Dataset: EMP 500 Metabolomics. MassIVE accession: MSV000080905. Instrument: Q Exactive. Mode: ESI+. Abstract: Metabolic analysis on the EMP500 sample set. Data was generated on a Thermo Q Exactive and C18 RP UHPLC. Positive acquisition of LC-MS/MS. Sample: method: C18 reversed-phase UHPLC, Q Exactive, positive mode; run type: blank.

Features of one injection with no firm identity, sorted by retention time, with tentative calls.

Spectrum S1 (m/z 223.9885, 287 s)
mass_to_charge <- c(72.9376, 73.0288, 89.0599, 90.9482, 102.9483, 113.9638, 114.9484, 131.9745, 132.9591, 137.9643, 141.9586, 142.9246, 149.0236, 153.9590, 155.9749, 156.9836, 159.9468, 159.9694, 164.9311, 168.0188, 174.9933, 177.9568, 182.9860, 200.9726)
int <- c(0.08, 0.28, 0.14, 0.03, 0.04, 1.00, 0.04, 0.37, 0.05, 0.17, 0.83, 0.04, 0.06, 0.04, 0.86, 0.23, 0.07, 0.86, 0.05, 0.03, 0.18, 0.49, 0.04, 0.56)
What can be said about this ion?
Reads as inorganic or metal-containing ion. Confidence 0.80.

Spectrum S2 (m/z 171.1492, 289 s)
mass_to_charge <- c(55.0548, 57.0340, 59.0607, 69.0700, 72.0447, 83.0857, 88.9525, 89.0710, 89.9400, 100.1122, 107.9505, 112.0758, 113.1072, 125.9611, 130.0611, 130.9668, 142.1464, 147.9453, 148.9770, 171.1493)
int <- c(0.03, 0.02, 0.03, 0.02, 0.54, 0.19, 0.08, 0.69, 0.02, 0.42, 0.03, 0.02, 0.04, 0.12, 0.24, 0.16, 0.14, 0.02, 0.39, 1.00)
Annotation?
C9H19N2O+; most likely C9H18N2O as [M+H]+. No structure assigned. Confidence 0.89.
Peak assignments: 59.0607: C2H7N2+ | 72.0447: C3H6NO+ loss of C6H13N | 83.0857: C6H11+ loss of C3H8N2O | 89.0710: C3H9N2O+ loss of C6H10 | 100.1122: C6H14N+ loss of C3H5NO | 113.1072: C6H13N2+ loss of C3H6O | 171.1493: C9H19N2O+ precursor
Chance of each structure for C9H18N2O [M+H]+: 3-Cyclohexyl-1,1-dimethylurea, CN(C)C(=O)NC1CCCCC1 (16%) | 1-Cyclohexyl-3-ethylurea, CCNC(=O)NC1CCCCC1 (4%) | something else (80%)

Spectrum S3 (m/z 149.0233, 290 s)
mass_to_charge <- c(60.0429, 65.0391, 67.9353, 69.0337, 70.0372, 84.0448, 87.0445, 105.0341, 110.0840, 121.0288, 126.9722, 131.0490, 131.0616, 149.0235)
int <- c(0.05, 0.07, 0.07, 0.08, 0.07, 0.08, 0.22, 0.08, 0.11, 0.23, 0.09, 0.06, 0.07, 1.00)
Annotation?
Ion formula C8H5O3+; adduct and structure open.

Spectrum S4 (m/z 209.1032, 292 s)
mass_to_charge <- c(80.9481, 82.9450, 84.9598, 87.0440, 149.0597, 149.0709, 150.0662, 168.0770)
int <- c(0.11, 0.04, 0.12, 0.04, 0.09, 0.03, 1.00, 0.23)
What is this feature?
Ion formula probably C9H13N4O2+. Another ion of the same compound would help confirm this. Confidence 0.69.
Peak assignments: 87.0440: C4H7O2+ | 150.0662: C7H8N3O+ loss of C2H5NO | 168.0770: C7H10N3O2+ loss of C2H3N

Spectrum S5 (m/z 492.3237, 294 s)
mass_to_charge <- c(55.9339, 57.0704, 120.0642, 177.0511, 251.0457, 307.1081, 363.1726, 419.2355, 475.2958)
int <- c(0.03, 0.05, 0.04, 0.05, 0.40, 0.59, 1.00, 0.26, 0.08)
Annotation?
Tentatively bis(2,4-ditert-butylphenyl) hydrogen phosphate, CC(C)(C)c1ccc(OP(=O)(O)Oc2ccc(C(C)(C)C)cc2C(C)(C)C)c(C(C)(C)C)c1 (C28H43O4P, [M+NH4]+). Class: Organic phosphoric acids and derivatives. Confidence 0.55.
Peak assignments: 57.0704: C4H9+ | 363.1726: C20H28O4P+ | 419.2355: C24H36O4P+ loss of C4H11N
Chance of each structure for C28H43O4P [M+NH4]+: bis(2,4-ditert-butylphenyl) hydrogen phosphate, CC(C)(C)c1ccc(OP(=O)(O)Oc2ccc(C(C)(C)C)cc2C(C)(C)C)c(C(C)(C)C)c1 (55%) | bis(2,6-ditert-butylphenyl) hydrogen phosphate, CC(C)(C)c1cccc(C(C)(C)C)c1OP(=O)(O)Oc1c(C(C)(C)C)cccc1C(C)(C)C (4%) | bis(3,5-ditert-butylphenyl) hydrogen phosphate, CC(C)(C)c1cc(OP(=O)(O)Oc2cc(C(C)(C)C)cc(C(C)(C)C)c2)cc(C(C)(C)C)c1 (3%) | something else (38%)

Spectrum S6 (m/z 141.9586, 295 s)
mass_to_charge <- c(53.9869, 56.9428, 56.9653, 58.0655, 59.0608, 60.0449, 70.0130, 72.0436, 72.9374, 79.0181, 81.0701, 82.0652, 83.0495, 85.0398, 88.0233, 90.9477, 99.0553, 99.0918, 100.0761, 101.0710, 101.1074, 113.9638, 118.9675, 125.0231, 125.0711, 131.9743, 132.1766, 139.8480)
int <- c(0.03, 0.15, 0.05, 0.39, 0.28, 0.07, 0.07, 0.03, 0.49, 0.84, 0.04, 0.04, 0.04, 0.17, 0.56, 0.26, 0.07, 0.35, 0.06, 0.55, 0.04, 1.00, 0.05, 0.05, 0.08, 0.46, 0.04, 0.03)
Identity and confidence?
Reads as inorganic or metal-containing ion. This scan alone may not settle the call. Confidence 0.78.

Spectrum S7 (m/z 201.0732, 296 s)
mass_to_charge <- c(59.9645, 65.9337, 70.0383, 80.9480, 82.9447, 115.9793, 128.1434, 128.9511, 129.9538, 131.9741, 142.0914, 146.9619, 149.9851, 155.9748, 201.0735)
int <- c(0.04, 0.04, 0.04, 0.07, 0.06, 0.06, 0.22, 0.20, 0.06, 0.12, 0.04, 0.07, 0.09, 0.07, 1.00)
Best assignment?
Reads as inorganic or metal-containing ion. Confidence 0.80.

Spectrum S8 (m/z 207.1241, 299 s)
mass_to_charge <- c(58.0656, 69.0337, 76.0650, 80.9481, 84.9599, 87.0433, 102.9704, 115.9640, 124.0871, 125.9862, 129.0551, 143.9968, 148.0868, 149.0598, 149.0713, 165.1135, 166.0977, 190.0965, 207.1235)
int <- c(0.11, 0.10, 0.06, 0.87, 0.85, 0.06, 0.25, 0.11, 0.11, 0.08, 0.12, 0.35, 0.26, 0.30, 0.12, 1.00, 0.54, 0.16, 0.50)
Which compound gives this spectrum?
Ion formula C10H15N4O+; adduct and structure open. Another ion of the same compound would help confirm this.

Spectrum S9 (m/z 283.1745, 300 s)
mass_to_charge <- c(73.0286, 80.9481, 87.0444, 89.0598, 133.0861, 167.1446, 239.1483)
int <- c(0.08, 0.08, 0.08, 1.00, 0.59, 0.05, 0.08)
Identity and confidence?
Likely Hexaethylene glycol, OCCOCCOCCOCCOCCOCCO (C12H26O7, [M+H]+). Class: Organooxygen compounds. Confidence 0.86.
Peak assignments: 73.0286: C3H5O2+ | 87.0444: C4H7O2+ | 89.0598: C4H9O2+ | 133.0861: C6H13O3+ | 239.1483: C10H23O6+ loss of C2H4O
Chance of each structure for C12H26O7 [M+H]+: Hexaethylene glycol, OCCOCCOCCOCCOCCOCCO (86%) | something else (14%)

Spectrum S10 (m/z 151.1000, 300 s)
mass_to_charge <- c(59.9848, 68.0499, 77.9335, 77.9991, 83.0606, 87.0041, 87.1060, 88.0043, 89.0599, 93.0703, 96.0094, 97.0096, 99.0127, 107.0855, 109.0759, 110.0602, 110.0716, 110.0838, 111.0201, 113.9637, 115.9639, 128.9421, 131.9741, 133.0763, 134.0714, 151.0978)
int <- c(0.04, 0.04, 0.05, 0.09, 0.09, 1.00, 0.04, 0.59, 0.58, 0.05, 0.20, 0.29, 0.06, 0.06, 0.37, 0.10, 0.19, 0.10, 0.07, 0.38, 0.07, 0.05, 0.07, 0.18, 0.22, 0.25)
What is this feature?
Fragments with one fitting formula: 110.0716 C5H8N3+, 110.0602 C6H8NO+, 107.0855 C8H11+, 93.0703 C7H9+, 83.0606 C4H7N2+. Possible markers: 110.0716 (histidine immonium).

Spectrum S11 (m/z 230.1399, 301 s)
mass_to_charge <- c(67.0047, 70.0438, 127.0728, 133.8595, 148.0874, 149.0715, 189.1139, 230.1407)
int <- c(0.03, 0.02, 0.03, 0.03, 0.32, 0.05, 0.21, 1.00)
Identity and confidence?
Ion formula probably C12H16N5+. Confidence 0.66.
Peak assignments: 148.0874: C8H10N3+ loss of C4H6N2 | 189.1139: C10H13N4+ loss of C2H3N | 230.1407: C12H16N5+ precursor

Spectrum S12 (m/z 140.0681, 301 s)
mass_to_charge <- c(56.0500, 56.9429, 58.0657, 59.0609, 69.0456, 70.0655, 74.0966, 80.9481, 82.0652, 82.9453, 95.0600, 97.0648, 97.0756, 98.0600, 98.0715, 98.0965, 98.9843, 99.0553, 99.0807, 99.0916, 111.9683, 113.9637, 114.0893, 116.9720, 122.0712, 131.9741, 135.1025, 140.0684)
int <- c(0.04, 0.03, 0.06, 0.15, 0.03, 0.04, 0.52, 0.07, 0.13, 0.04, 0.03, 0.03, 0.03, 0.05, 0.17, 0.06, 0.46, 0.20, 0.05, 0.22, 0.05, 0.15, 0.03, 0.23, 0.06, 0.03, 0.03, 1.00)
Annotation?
Fragments with one fitting formula: 99.0553 C4H7N2O+, 98.0715 C4H8N3+, 98.0600 C5H8NO+, 95.0600 C5H7N2+, 70.0655 C4H8N+.

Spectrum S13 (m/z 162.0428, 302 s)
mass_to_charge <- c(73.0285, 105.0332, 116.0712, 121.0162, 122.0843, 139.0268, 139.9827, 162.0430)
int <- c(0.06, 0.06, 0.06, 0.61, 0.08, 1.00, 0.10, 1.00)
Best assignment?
Reads as calcium adduct ion (CaC2H10N4O2+). Confidence 0.67.

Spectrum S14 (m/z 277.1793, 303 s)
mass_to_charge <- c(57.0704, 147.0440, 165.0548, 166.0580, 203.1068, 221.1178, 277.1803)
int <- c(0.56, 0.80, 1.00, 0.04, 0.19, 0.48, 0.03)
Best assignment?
Tentatively 3,5-Di-tert-butyl-4-hydroxycinnamic acid, (E)-, CC(C)(C)c1cc(C=CC(=O)O)cc(C(C)(C)C)c1O or a related isomer (C17H24O3, [M+H]+). Confidence 0.52.
Peak assignments: 57.0704: C4H9+ | 147.0440: C9H7O2+ | 165.0548: C9H9O3+ | 203.1068: C13H15O2+ loss of C4H10O | 221.1178: C13H17O3+ loss of C4H8 | 277.1803: C17H25O3+ precursor
Chance of each structure for C17H24O3 [M+H]+: 3,5-Di-tert-butyl-4-hydroxycinnamic acid, (E)-, CC(C)(C)c1cc(C=CC(=O)O)cc(C(C)(C)C)c1O (41%) | 6,8-ditert-butyl-2-hydroxy-2,3-dihydrochromen-4-one, CC(C)(C)c1cc2c(c(C(C)(C)C)c1)OC(O)CC2=O (4%) | something else (55%)

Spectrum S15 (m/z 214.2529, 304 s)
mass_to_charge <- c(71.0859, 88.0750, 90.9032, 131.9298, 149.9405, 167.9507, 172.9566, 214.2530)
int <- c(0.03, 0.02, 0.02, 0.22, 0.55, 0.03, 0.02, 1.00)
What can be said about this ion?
Ion formula probably C14H32N+.

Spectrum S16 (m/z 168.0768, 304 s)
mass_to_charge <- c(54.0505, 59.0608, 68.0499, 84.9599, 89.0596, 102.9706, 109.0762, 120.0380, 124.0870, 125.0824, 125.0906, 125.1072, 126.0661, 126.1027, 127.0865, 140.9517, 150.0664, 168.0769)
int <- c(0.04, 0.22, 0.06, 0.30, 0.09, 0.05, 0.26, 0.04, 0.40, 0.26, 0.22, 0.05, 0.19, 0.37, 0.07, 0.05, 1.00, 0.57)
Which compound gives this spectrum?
Ion formula probably C7H10N3O2+. Confidence 0.70.
Peak assignments: 59.0608: C2H7N2+ | 68.0499: C4H6N+ | 109.0762: C6H9N2+ loss of CHNO2 | 124.0870: C6H10N3+ loss of CO2 | 126.0661: C5H8N3O+ loss of C2H2O | 150.0664: C7H8N3O+ loss of H2O | 168.0769: C7H10N3O2+ precursor

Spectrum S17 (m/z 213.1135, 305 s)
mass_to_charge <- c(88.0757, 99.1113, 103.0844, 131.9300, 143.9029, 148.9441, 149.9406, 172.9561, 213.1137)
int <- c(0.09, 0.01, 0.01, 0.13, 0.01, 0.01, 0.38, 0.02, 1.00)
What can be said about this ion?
Reads as inorganic or metal-containing ion. Confidence 0.80.

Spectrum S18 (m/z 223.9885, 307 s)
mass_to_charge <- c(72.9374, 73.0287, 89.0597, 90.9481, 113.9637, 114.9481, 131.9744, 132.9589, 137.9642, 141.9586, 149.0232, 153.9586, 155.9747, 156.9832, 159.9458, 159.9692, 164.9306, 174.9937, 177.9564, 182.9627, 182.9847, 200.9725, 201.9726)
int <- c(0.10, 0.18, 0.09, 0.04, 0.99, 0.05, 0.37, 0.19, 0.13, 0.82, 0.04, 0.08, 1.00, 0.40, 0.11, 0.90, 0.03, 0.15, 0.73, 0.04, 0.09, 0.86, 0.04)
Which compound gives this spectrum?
Reads as inorganic or metal-containing ion. Confidence 0.80.

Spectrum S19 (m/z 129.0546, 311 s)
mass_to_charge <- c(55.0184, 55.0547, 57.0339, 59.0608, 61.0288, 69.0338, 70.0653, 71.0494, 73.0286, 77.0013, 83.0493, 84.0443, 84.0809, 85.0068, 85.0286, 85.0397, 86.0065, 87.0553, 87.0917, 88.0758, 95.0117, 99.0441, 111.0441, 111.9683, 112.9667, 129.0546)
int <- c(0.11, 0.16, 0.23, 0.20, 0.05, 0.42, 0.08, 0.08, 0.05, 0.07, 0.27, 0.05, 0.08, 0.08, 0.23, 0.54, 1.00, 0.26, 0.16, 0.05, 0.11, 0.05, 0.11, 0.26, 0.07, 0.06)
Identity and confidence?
Ion formula C6H9O3+; adduct and structure open. May be an in-source fragment. Much of the strong signal is not assigned to this ion.
